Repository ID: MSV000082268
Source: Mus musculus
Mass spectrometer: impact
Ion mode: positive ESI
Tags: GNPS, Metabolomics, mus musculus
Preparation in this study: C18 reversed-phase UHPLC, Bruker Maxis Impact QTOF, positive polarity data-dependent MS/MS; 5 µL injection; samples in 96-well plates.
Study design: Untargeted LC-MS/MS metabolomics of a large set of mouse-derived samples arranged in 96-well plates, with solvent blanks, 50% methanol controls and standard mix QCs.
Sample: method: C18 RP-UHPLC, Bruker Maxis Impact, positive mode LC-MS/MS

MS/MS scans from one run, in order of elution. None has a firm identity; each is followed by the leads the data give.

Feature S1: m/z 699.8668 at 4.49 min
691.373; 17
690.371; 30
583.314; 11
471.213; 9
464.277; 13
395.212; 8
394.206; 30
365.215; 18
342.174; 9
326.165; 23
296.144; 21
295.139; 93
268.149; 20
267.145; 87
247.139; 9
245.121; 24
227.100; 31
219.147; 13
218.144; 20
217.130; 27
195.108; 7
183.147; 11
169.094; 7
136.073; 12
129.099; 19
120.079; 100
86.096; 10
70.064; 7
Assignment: Fragments with one fitting formula: 86.096 C5H12N+, 70.064 C4H8N+.

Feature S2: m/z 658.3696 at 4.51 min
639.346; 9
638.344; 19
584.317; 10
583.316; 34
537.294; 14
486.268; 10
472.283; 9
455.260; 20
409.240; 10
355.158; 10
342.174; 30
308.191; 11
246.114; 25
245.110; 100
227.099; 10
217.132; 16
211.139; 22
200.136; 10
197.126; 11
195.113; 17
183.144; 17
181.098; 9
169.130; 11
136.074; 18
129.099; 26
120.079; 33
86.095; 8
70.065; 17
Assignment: Fragments with one fitting formula: 86.095 C5H12N+, 70.065 C4H8N+. Possible markers: 70.065 (proline immonium).

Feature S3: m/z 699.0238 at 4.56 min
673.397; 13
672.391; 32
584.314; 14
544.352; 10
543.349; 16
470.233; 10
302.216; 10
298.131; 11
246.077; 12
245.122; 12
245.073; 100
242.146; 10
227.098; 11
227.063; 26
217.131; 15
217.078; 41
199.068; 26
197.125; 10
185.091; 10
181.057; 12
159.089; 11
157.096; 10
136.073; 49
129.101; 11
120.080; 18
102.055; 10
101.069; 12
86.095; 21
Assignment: Fragments with one fitting formula: 102.055 C4H8NO2+, 101.069 C4H9N2O+, 86.095 C5H12N+. Possible markers: 86.095 (leucine or isoleucine immonium).
